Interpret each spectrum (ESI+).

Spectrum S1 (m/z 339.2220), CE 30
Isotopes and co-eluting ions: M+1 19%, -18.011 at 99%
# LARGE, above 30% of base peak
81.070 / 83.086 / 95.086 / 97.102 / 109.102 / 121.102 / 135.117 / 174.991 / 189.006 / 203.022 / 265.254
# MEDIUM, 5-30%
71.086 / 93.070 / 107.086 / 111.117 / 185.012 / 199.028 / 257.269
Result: By mass alone: 135.117 C10H15+, 121.102 C9H13+, 111.117 C8H15+, 109.102 C8H13+, 107.086 C8H11+, 97.102 C7H13+, 95.086 C7H11+, 93.070 C7H9+, 83.086 C6H11+, 81.070 C6H9+, 71.086 C5H11+. Retention 197 s.

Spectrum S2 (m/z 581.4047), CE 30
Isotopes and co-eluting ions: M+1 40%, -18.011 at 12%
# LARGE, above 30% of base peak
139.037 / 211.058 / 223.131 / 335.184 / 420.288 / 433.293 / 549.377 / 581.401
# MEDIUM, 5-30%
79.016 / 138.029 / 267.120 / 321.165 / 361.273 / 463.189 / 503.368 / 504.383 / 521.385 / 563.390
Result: No confident match or formula. Retention 201 s.

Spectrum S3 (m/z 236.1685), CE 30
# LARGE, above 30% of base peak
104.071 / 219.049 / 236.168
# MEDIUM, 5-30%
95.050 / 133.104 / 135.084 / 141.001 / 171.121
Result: By mass alone: 104.071 C4H10NO2+. Retention 201 s.

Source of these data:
Sample origin: Homo sapiens
Acquired on: Thermo Q Exactive Plus Orbitrap
Study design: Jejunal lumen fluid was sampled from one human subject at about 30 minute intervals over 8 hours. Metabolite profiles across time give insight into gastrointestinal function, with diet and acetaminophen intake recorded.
Time: time point 8
Material: jejunum lumen supernatant
Method: CSH, positive mode
Run details: factor: Time point 8
Project: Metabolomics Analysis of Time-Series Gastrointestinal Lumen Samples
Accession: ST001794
